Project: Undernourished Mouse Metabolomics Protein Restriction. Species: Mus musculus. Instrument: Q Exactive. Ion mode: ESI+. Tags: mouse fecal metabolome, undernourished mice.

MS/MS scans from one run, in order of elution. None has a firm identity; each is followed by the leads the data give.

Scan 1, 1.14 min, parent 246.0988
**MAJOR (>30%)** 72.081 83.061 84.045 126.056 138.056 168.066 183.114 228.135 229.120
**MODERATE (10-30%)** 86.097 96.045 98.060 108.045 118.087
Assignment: Best ion formula, uncertain: C10H16NO6+. Estimated probability 0.89.
Annotated peaks: 72.081 = C4H10N+; 84.045 = C4H6NO+; 86.097 = C5H12N+; 96.045 = C5H6NO+; 98.060 = C5H8NO+; 108.045 = C6H6NO+; 118.087 = C5H12NO2+; 126.056 = C6H8NO2+; 138.056 = C7H8NO2+; 168.066 = C8H10NO3+ (C2H6O3 lost)

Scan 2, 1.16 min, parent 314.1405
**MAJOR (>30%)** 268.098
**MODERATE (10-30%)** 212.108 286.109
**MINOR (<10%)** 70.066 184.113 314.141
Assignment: Tentatively Coumarin 314, CCOC(=O)c1cc2cc3c4c(c2oc1=O)CCCN4CCC3 (C18H19NO4, [M+H]+). A better scan would help confirm this. Estimated probability 0.68.
Possible structures for C18H19NO4 [M+H]+ (probability): Coumarin 314, CCOC(=O)c1cc2cc3c4c(c2oc1=O)CCCN4CCC3 (68%); none of these (32%)
Annotated peaks: 184.113 = C13H14N+; 212.108 = C14H14NO+; 268.098 = C16H14NO3+ (C2H6O lost); 286.109 = C16H16NO4+ (C2H4 lost); 314.141 = C18H20NO4+ (precursor)

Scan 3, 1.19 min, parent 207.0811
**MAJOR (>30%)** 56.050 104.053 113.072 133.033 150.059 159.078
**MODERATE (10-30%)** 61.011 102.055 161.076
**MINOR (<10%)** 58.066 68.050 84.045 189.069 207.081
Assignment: Likely Glycylmethionine, CSCCC(NC(=O)CN)C(=O)O or a close isomer (C7H14N2O3S, [M+H]+). Likely class: Carboxylic acids and derivatives. Estimated probability 0.85.
Possible structures for C7H14N2O3S [M+H]+ (probability): Glycylmethionine, CSCCC(NC(=O)CN)C(=O)O (85%); none of these (15%)
Annotated peaks: 56.050 = C3H6N+; 58.066 = C3H8N+; 61.011 = C2H5S+; 68.050 = C4H6N+; 84.045 = C4H6NO+; 102.055 = C4H8NO2+; 104.053 = C4H10NS+; 113.072 = C5H9N2O+ (C2H6O2S lost); 133.033 = C5H9O2S+ (C2H6N2O lost); 150.059 = C5H12NO2S+ (C2H3NO lost); 159.078 = C6H11N2O3+ (CH4S lost); 161.076 = C6H13N2OS+ (CH2O2 lost); 207.081 = C7H15N2O3S+ (precursor)

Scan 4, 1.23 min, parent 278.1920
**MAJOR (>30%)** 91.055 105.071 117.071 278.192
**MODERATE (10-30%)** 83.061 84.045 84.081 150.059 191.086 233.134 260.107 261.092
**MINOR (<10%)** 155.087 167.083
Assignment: C17H28NS+; most likely C17H27NS as [M+H]+. No structure assigned. Estimated probability 0.71.
Annotated peaks: 84.081 = C5H10N+; 91.055 = C7H7+; 105.071 = C8H9+; 117.071 = C9H9+; 233.134 = C15H21S+ (C2H7N lost); 278.192 = C17H28NS+ (precursor)

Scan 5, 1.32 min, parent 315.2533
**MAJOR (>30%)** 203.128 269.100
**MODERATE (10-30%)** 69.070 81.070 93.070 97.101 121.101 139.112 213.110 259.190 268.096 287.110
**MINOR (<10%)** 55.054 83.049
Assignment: Ion formula C18H35O4+; adduct and structure open. Estimated probability 1.00.
Annotated peaks: 55.054 = C4H7+; 69.070 = C5H9+; 81.070 = C6H9+; 83.049 = C5H7O+; 93.070 = C7H9+; 97.101 = C7H13+; 121.101 = C9H13+; 139.112 = C9H15O+; 203.128 = C10H19O4+; 259.190 = C14H27O4+ (C4H8 lost)

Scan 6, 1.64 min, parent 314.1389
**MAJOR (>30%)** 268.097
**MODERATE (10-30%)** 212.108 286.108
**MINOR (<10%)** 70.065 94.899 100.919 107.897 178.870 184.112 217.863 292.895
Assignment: [M+H]+ of C18H19NO4, probably Coumarin 314, CCOC(=O)c1cc2cc3c4c(c2oc1=O)CCCN4CCC3. A better scan would help confirm this. Estimated probability 0.76.
Possible structures for C18H19NO4 [M+H]+ (probability): Coumarin 314, CCOC(=O)c1cc2cc3c4c(c2oc1=O)CCCN4CCC3 (76%); none of these (24%)
Annotated peaks: 184.112 = C13H14N+; 212.108 = C14H14NO+; 268.097 = C16H14NO3+ (C2H6O lost); 286.108 = C16H16NO4+ (C2H4 lost)

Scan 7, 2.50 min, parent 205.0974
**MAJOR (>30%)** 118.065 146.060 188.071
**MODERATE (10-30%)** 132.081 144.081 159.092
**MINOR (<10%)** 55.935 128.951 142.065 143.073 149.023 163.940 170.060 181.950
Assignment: [M+H]+ of C11H12N2O2, probably Tryptophan, NC(Cc1c[nH]c2ccccc12)C(=O)O. Likely class: Indoles and derivatives. A better scan would help confirm this. Estimated probability 0.74.
Possible structures for C11H12N2O2 [M+H]+ (probability): Tryptophan, NC(Cc1c[nH]c2ccccc12)C(=O)O (74%); none of these (26%)
Annotated peaks: 118.065 = C8H8N+ from *c1c[nH]c2ccccc12; 132.081 = C9H10N+ from *Cc1c[nH]c2ccccc12; 142.065 = C10H8N+ (CH5NO2 lost); 144.081 = C10H10N+ (CH3NO2 lost); 146.060 = C9H8NO+ (C2H5NO lost); 159.092 = C10H11N2+ tryptophan immonium; 170.060 = C11H8NO+ (H2O + NH3 lost); 188.071 = C11H10NO2+ (NH3 lost)

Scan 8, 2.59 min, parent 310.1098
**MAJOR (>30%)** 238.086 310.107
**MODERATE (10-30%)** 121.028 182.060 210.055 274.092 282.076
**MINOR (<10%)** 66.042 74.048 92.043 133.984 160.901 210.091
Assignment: Best ion formula, uncertain: C15H20NO4S+. Estimated probability 0.63.
Annotated peaks: 121.028 = C7H5O2+; 182.060 = C12H8NO+; 210.055 = C13H8NO2+; 210.091 = C14H12NO+; 238.086 = C15H12NO2+ (H8O2S lost); 274.092 = C15H16NO2S+ (2 H2O lost); 282.076 = C13H16NO4S+ (C2H4 lost); 310.107 = C15H20NO4S+ (precursor)

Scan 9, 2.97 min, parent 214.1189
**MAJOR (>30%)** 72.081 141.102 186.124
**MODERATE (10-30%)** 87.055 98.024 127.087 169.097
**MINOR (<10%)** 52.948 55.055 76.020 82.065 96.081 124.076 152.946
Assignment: Ion formula C9H16N3O3+; adduct and structure open. Likely class: Carboxylic acids and derivatives. Estimated probability 0.97.
Possible structures (probability): Asn-Val, CC(C)C(NC(=O)C(N)CC(N)=O)C(=O)O as [M+H-H2O]+ (22%); 2-[(2S,5S)-3,6-dioxo-5-propan-2-ylpiperazin-2-yl]acetamide, CC(C)C1NC(=O)C(CC(N)=O)NC1=O as [M+H]+ (in silico) (13%); none of these (65%)
Annotated peaks: 55.055 = C4H7+; 72.081 = C4H10N+; 82.065 = C5H8N+; 87.055 = C3H7N2O+; 96.081 = C6H10N+; 98.024 = C4H4NO2+; 124.076 = C7H10NO+ (C2H6N2O2 lost); 127.087 = C6H11N2O+ (C3H5NO2 lost); 141.102 = C7H13N2O+ (C2H3NO2 lost); 169.097 = C8H13N2O2+ (CH3NO lost); 186.124 = C8H16N3O2+ (CO lost)

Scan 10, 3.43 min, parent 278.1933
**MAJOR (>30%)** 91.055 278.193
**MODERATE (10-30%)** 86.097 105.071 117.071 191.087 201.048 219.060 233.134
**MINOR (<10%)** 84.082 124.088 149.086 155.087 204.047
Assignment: C17H28NS+; most likely C17H27NS as [M+H]+. No structure assigned. Estimated probability 0.73.
Annotated peaks: 84.082 = C5H10N+; 86.097 = C5H12N+; 91.055 = C7H7+; 105.071 = C8H9+; 117.071 = C9H9+; 155.087 = C9H15S+; 191.087 = C12H15S+ (C5H13N lost); 233.134 = C15H21S+ (C2H7N lost); 278.193 = C17H28NS+ (precursor)

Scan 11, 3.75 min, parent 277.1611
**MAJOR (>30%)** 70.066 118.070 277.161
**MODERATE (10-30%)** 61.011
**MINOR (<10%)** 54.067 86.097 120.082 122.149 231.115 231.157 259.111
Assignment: C12H25N2O3S+; most likely C12H24N2O3S as [M+H]+. No structure assigned. A better scan would help confirm this. Estimated probability 0.84.
Annotated peaks: 61.011 = C2H5S+; 70.066 = C4H8N+; 118.070 = C5H12NS+; 120.082 = C8H10N+; 277.161 = C12H25N2O3S+ (precursor)

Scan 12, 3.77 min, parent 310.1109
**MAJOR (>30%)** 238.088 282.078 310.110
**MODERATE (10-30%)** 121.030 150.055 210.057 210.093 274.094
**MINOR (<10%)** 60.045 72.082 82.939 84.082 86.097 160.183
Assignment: Best ion formula, uncertain: C15H20NO4S+. Estimated probability 0.63.
Annotated peaks: 60.045 = C2H6NO+; 72.082 = C4H10N+; 84.082 = C5H10N+; 86.097 = C5H12N+; 121.030 = C7H5O2+; 150.055 = C8H8NO2+; 282.078 = C13H16NO4S+ (C2H4 lost); 310.110 = C15H20NO4S+ (precursor)

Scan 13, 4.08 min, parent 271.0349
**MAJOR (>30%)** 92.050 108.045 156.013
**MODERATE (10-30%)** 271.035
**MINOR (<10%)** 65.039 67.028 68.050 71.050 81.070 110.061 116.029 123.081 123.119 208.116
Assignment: Tentatively sulfamethizole, Cc1nnc(NS(=O)(=O)c2ccc(N)cc2)s1 (C9H10N4O2S2, [M+H]+). Estimated probability 0.69.
Possible structures for C9H10N4O2S2 [M+H]+ (probability): sulfamethizole, Cc1nnc(NS(=O)(=O)c2ccc(N)cc2)s1 (69%); none of these (31%)
Annotated peaks: 65.039 = C5H5+; 68.050 = C4H6N+; 81.070 = C6H9+; 92.050 = C6H6N+; 108.045 = C6H6NO+; 110.061 = C6H8NO+; 271.035 = C9H11N4O2S2+ (precursor)

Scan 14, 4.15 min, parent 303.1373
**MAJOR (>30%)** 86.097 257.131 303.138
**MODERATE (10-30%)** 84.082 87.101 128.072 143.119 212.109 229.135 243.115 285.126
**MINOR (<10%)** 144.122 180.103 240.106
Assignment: Best ion formula, uncertain: C16H19N2O4+. A better scan would help confirm this. Estimated probability 0.66.
Possible structures for C16H18N2O4 [M+H]+ (probability): C=CC1=C(C)C(=CC2=C(C)C(CCC(=O)O)C(=O)N2)NC1=O (6%); CCC1=C(C)C(=O)NC1=CC1=NC(=O)C(CCC(=O)O)=C1C (in silico) (5%); none of these (89%)
Annotated peaks: 84.082 = C5H10N+; 86.097 = C5H12N+; 128.072 = C6H10NO2+; 180.103 = C10H14NO2+; 212.109 = C14H14NO+ (C2H5NO3 lost); 229.135 = C14H17N2O+ (C2H2O3 lost); 243.115 = C14H15N2O2+ (C2H4O2 lost); 257.131 = C15H17N2O2+ (CH2O2 lost); 285.126 = C16H17N2O3+ (H2O lost); 303.138 = C16H19N2O4+ (precursor)

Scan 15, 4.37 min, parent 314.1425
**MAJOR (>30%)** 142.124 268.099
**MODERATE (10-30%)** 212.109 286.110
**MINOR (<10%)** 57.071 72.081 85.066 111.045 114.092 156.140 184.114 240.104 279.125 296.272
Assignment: Tentatively Coumarin 314, CCOC(=O)c1cc2cc3c4c(c2oc1=O)CCCN4CCC3 (C18H19NO4, [M+H]+). A better scan would help confirm this. Estimated probability 0.53.
Possible structures for C18H19NO4 [M+H]+ (probability): Coumarin 314, CCOC(=O)c1cc2cc3c4c(c2oc1=O)CCCN4CCC3 (53%); none of these (47%)
Annotated peaks: 85.066 = C5H9O+; 184.114 = C13H14N+; 212.109 = C14H14NO+; 268.099 = C16H14NO3+ (C2H6O lost); 286.110 = C16H16NO4+ (C2H4 lost)
